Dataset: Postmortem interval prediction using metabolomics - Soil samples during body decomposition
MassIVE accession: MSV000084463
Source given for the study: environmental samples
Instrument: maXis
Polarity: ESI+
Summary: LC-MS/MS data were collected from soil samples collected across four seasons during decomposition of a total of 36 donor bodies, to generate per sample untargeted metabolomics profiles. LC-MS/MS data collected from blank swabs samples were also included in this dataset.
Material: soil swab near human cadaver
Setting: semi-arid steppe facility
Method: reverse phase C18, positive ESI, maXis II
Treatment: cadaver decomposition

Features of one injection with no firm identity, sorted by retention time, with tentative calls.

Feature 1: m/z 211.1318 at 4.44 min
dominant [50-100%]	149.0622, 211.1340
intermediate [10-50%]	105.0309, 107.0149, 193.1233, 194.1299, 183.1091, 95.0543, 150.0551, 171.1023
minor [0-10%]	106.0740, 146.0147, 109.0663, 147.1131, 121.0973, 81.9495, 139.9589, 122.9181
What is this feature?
Ion formula C12H19O3+; adduct and structure open. A better scan would help confirm this. Much of the strong signal is not assigned to this ion.

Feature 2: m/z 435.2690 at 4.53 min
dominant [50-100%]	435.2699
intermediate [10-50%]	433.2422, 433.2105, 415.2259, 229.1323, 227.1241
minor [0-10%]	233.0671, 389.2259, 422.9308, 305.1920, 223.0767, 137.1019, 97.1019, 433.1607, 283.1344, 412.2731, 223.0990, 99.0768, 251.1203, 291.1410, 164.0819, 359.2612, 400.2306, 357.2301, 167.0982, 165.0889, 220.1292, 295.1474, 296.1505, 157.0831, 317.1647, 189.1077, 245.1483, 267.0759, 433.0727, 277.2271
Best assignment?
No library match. No formula scored well. Losses from the precursor: H2O + NH3 to 400.2306, C2H6O to 389.2259. Fragments with one fitting formula: 97.1019 C7H13+.

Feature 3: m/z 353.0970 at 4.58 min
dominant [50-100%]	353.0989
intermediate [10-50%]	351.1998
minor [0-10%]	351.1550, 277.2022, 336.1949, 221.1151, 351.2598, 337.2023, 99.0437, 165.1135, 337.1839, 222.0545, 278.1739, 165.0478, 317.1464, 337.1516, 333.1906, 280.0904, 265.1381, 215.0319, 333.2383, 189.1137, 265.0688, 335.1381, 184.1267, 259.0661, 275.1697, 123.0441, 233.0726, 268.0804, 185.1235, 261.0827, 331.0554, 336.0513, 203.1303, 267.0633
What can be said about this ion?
Ion formula C18H18NaO6+; adduct and structure open. This ion alone may not settle the call.

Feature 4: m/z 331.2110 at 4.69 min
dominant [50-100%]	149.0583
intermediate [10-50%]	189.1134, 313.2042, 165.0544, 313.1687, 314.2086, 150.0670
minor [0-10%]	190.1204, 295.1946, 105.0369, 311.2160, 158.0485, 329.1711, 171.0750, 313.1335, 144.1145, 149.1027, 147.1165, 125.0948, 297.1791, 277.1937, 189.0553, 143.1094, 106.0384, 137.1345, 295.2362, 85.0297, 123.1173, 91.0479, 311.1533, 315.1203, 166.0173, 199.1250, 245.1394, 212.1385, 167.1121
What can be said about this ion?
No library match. Ranked ion formulas (unconfirmed): C18H27N4O2+ 0.21.

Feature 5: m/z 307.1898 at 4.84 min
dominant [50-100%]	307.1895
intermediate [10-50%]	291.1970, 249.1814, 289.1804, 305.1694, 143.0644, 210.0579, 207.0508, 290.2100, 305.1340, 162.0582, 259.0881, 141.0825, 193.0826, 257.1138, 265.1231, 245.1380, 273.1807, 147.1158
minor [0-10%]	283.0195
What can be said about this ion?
Best ion formula, uncertain: C18H27O4+. A better scan would help confirm this.

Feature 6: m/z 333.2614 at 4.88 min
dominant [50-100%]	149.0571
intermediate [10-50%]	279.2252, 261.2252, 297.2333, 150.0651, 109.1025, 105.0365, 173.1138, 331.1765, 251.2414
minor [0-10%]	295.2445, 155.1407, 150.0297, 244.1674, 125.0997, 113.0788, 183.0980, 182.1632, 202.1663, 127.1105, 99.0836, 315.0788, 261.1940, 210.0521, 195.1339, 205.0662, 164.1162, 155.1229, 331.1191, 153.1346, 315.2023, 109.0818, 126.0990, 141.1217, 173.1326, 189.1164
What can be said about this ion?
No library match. No formula scored well. Fragments with one fitting formula: 109.1025 C8H13+.

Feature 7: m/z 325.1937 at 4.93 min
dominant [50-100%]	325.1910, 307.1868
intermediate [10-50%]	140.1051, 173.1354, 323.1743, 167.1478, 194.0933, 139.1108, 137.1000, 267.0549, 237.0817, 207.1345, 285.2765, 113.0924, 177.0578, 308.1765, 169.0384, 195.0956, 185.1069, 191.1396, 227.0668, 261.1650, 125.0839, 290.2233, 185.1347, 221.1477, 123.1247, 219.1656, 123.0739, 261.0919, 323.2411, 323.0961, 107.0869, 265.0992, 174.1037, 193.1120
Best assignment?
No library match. Ranked ion formulas (unconfirmed): C17H29N2O2S+ 0.15. Fragments with one fitting formula: 107.0869 C8H11+.

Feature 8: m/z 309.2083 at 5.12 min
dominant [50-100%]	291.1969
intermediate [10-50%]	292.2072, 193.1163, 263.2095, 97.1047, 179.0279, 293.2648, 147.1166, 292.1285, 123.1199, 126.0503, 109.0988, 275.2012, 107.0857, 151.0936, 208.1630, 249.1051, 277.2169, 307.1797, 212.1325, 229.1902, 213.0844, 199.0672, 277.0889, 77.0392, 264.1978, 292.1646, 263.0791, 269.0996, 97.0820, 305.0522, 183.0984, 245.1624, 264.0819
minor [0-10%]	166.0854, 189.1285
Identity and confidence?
Best ion formula, uncertain: C18H29O4+. A better scan would help confirm this. Much of the strong signal is not assigned to this ion.

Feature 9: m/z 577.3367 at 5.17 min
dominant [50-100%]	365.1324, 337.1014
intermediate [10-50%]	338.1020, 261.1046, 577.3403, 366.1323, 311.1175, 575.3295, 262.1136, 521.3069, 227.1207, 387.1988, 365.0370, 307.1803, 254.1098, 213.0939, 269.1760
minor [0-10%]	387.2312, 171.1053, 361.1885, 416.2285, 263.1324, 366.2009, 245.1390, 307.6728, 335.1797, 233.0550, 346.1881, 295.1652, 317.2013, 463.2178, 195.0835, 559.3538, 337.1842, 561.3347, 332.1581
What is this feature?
Best ion formula, uncertain: C29H51O11+. The selected precursor is its M+2 isotope peak.

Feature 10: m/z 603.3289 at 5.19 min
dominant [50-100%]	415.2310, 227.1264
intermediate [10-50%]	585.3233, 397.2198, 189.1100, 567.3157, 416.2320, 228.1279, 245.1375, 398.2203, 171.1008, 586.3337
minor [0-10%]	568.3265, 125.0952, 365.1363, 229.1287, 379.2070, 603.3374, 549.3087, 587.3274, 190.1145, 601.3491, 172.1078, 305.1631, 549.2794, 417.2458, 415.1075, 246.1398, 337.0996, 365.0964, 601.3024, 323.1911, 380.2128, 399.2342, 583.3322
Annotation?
Best ion formula, uncertain: C30H51O12+.
Peak formulas, by exact mass: m/z 603.3374 C30H51O12+ (precursor) | m/z 585.3233 C30H49O11+ loss of H2O | m/z 567.3157 C30H47O10+ loss of 2 H2O | m/z 549.3087 C30H45O9+ loss of 3 H2O | m/z 417.2458 C21H37O8+ | m/z 415.2310 C21H35O8+ | m/z 397.2198 C21H33O7+ | m/z 379.2070 C21H31O6+ | m/z 245.1375 C12H21O5+ | m/z 227.1264 C12H19O4+ | m/z 189.1100 C9H17O4+ | m/z 171.1008 C9H15O3+ | m/z 125.0952 C8H13O+

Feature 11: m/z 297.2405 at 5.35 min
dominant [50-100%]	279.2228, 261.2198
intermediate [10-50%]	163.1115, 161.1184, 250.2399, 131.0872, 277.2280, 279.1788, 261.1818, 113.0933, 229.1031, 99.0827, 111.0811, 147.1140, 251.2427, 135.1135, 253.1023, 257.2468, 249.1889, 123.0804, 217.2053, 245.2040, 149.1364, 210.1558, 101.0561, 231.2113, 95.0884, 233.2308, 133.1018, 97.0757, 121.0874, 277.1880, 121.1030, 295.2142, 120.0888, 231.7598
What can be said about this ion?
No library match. No formula scored well. Losses from the precursor: 2 H2O to 261.2198. Fragments with one fitting formula: 121.1030 C9H13+.

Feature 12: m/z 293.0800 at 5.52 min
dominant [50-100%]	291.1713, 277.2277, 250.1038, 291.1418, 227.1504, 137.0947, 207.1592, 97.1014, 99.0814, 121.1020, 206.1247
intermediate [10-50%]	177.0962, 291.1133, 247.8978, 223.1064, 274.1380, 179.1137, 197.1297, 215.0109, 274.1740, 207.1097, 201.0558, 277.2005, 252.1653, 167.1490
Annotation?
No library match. No formula scored well. Fragments with one fitting formula: 121.1020 C9H13+, 97.1014 C7H13+.

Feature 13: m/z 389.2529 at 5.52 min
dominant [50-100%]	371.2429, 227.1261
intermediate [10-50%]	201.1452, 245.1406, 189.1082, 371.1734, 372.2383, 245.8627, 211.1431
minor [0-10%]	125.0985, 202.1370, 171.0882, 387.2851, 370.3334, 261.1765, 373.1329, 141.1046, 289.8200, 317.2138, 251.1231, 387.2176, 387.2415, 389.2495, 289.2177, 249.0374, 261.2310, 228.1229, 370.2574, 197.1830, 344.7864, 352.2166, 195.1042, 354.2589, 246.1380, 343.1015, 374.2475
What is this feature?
Best ion formula, uncertain: C20H37O7+.
Peak formulas, by exact mass: m/z 389.2495 C20H37O7+ (precursor) | m/z 371.2429 C20H35O6+ loss of H2O | m/z 317.2138 C20H29O3+ loss of H8O4 | m/z 289.2177 C19H29O2+ | m/z 245.1406 C12H21O5+ | m/z 227.1261 C12H19O4+

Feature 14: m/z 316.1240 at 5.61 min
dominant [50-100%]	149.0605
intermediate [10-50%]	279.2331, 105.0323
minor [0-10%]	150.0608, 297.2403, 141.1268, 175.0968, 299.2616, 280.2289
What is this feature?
Best ion formula, uncertain: C18H19O5+. The selected precursor is its M+1 isotope peak.

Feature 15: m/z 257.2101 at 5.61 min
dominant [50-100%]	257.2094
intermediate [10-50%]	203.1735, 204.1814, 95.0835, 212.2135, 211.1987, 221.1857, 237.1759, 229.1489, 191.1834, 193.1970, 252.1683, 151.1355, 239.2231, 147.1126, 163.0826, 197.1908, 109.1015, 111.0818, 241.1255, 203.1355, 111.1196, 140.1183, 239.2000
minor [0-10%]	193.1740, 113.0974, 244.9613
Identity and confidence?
Best ion formula, uncertain: C15H29O3+.

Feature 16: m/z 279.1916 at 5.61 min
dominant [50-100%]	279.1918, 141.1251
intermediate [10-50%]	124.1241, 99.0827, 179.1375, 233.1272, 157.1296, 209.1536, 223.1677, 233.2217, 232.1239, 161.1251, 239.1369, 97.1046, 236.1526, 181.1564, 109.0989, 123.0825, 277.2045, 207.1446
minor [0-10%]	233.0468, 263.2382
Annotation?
Best ion formula, uncertain: C15H28NaO3+. This ion alone may not settle the call.
